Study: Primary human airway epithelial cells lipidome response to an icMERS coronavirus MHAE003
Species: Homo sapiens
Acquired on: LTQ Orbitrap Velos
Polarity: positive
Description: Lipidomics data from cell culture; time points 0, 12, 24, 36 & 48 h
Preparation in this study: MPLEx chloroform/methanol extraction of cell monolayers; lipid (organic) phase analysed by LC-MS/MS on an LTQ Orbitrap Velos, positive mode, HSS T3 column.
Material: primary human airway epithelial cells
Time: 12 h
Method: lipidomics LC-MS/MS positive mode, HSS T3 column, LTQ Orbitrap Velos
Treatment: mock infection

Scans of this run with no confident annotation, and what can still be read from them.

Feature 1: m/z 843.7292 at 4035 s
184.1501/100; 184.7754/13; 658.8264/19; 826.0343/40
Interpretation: Ion formula C49H100N2O6P+; adduct and structure open. A better scan would help confirm this. Some main peaks are unassigned, so the spectrum may be mixed.

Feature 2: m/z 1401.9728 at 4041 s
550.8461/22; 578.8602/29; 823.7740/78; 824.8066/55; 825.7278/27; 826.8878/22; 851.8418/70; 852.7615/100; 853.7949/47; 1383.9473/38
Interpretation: Tentative composition C77H143O17P2+. This ion alone may not settle the call. Some main peaks are unassigned, so the spectrum may be mixed.

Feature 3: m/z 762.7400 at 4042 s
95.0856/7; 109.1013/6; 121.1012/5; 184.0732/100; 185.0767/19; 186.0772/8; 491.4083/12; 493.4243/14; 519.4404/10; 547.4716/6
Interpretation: By mass alone: 109.1013 C8H13+, 95.0856 C7H11+. Formula: undetermined. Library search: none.

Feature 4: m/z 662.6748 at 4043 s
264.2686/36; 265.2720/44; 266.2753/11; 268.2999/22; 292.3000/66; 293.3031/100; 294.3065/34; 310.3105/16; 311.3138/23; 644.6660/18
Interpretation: Losses from the precursor: H2O to 644.6660. Formula: undetermined. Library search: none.

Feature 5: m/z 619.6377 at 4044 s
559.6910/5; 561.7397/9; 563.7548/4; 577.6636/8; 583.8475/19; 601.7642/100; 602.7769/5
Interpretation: Ion formula C42H83O2+; adduct and structure open. A better scan would help confirm this.

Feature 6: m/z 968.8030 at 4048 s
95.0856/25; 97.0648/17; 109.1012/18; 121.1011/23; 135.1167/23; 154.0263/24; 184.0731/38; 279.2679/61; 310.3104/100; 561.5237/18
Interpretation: Likely formula C57H110NO8P ([M+H]+, ion C57H111NO8P+).
Peaks:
  95.0856 = C7H11+
  97.0648 = C6H9O+
  109.1012 = C8H13+
  121.1011 = C9H13+
  135.1167 = C10H15+
  154.0263 = C3H9NO4P+
  184.0731 = C5H15NO4P+
  279.2679 = C19H35O+
  310.3104 = C20H40NO+
  561.5237 = C37H69O3+
Candidates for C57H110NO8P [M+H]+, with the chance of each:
  CCCCCCCCC=CCCCCCCCC(=O)OC(COC=CCCCCCCCCCCCCCC)COP(=O)(O)OCCNC(=O)CCCCCCCCCCCCCCCCC 10%
  something else 90%

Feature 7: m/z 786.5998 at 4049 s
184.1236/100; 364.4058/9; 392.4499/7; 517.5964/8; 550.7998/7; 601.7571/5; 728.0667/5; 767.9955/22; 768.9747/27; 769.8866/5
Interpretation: Tentative composition C44H85NO8P+. Likely class: Glycerophospholipids.
Peaks:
  184.1236 = C14H16+•

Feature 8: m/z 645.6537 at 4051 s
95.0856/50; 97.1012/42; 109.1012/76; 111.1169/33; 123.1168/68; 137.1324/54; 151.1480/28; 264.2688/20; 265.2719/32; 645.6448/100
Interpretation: Tentative formulas, best first: C44H85O2+ (86% of fragment height). Under C44H85O2+: peaks explained: 151.1480 C11H19+, 137.1324 C10H17+, 123.1168 C9H15+, 111.1169 C8H15+, 109.1012 C8H13+, 97.1012 C7H13+, 95.0856 C7H11+. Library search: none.

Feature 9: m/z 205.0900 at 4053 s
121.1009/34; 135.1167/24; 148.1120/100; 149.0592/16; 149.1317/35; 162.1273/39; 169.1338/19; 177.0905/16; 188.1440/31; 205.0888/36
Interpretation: Formula: undetermined. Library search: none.

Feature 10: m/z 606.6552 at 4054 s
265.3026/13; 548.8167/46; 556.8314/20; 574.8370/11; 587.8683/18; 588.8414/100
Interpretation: Reads as inorganic or metal-containing ion.

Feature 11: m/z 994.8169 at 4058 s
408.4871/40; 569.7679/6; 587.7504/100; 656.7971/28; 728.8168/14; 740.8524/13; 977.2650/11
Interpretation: Tentative composition C59H113NO8P+. A better scan would help confirm this.

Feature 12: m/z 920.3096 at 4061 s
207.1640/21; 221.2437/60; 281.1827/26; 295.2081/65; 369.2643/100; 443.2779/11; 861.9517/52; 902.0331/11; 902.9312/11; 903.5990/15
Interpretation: Reads as siloxane background ion. A better scan would help confirm this.

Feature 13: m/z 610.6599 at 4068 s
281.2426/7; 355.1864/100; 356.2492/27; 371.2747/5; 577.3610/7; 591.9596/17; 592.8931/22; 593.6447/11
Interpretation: Reads as siloxane background ion. A better scan would help confirm this.

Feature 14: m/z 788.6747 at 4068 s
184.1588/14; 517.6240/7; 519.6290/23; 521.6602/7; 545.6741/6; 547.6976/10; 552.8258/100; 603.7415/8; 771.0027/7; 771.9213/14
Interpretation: Tentative composition C49H90NO6+. A better scan would help confirm this. Some main peaks are unassigned, so the spectrum may be mixed.

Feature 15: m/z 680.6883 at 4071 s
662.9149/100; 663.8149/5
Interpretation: Ion formula C44H90NO3+; adduct and structure open. A better scan would help confirm this. Some main peaks are unassigned, so the spectrum may be mixed.

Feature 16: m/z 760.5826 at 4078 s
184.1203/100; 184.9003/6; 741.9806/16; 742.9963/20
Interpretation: Ion formula C42H83NO8P+; adduct and structure open. A better scan would help confirm this. Some main peaks are unassigned, so the spectrum may be mixed.

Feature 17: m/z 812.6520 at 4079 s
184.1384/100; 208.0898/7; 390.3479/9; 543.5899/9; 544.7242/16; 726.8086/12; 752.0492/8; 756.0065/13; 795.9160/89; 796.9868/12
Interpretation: Tentative composition C47H91NO7P+. A better scan would help confirm this. Some main peaks are unassigned, so the spectrum may be mixed.

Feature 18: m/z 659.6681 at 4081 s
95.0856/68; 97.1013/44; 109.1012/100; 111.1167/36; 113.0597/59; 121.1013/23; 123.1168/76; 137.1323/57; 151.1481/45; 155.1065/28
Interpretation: Tentative formulas, best first: C45H87O2+ (97% of fragment height). Under C45H87O2+: assigned ions: 155.1065 C9H15O2+, 151.1481 C11H19+, 137.1323 C10H17+, 123.1168 C9H15+, 121.1013 C9H13+, 113.0597 C6H9O2+, 111.1167 C8H15+, 109.1012 C8H13+, 97.1013 C7H13+, 95.0856 C7H11+. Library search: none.

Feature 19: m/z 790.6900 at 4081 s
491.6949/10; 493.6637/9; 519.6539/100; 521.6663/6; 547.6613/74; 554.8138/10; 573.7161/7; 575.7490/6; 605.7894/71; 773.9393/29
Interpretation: Ion formula C49H92NO6+; adduct and structure open. A better scan would help confirm this.

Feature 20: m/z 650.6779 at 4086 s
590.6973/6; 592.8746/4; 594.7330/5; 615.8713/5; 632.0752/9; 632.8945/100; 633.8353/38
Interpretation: Tentative composition C43H88NO2+. A better scan would help confirm this.

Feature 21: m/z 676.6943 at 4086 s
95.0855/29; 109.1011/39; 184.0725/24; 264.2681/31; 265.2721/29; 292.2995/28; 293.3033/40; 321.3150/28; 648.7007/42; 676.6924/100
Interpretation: Losses from the precursor: CO to 648.7007. By mass alone: 109.1011 C8H13+, 95.0855 C7H11+. Formula: undetermined. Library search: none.

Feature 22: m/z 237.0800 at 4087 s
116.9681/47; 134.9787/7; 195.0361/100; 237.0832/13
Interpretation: Likely calcium adduct ion: CaC8H21O3S+.

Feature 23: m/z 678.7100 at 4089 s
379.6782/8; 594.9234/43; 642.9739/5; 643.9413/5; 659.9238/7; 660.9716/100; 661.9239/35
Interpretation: Reads as inorganic or metal-containing ion. A better scan would help confirm this.

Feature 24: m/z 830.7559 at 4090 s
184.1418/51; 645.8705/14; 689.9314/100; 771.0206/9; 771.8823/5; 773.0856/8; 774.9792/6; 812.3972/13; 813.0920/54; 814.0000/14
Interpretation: Tentative composition C53H100NO5+. A better scan would help confirm this. Some main peaks are unassigned, so the spectrum may be mixed.

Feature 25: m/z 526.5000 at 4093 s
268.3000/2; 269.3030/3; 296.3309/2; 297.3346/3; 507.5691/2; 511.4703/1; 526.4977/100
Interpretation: Reads as inorganic or metal-containing ion. A better scan would help confirm this.

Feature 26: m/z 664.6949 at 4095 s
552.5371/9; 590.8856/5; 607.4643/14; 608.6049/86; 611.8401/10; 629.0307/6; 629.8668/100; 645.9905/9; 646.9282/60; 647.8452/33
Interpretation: Tentative composition C44H90NO2+. A better scan would help confirm this. Some main peaks are unassigned, so the spectrum may be mixed.

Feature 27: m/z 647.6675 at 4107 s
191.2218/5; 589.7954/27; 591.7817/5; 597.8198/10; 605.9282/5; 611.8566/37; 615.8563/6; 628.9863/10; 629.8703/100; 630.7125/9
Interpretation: Tentative composition C44H87O2+. A better scan would help confirm this.

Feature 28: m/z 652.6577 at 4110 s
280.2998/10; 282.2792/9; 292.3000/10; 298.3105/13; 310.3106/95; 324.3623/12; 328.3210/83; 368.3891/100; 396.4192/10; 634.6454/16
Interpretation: Probably Cer 42:0;O2, C42H85NO3, as [M+H]+.
Peaks:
  280.2998 = C19H38N+
  282.2792 = C18H36NO+
  292.3000 = C20H38N+
  298.3105 = C19H40NO+
  310.3106 = C20H40NO+
  324.3623 = C22H46N+
  328.3210 = C20H42NO2+
  368.3891 = C24H50NO+
  396.4192 = C26H54NO+
  634.6454 = C42H84NO2+ (H2O lost)

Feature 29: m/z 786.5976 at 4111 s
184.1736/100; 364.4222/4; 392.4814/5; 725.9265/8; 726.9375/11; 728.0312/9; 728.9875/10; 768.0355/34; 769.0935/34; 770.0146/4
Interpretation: Tentative composition C44H85NO8P+. A better scan would help confirm this. Some main peaks are unassigned, so the spectrum may be mixed.

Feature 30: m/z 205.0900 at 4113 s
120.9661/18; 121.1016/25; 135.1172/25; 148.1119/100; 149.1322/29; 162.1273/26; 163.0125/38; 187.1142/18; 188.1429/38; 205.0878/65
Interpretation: Formula: undetermined. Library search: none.
